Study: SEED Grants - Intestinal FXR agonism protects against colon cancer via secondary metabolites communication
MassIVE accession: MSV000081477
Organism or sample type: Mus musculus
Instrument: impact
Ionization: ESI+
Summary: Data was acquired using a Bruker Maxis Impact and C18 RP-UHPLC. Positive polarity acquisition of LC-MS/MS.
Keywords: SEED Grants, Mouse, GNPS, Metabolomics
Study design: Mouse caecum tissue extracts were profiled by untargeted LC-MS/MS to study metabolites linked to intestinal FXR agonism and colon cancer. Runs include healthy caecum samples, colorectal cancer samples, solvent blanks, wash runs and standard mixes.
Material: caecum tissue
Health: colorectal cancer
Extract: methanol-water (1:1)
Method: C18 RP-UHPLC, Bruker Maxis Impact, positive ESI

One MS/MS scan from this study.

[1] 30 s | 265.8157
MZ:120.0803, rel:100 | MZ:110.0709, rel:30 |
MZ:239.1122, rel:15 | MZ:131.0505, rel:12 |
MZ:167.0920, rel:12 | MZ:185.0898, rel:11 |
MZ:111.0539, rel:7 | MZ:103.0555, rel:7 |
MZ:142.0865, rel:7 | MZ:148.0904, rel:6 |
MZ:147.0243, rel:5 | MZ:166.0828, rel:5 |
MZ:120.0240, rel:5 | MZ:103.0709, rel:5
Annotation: Tentative composition C4BrCl2KNO+. Some main peaks are unassigned, so the spectrum may be mixed.
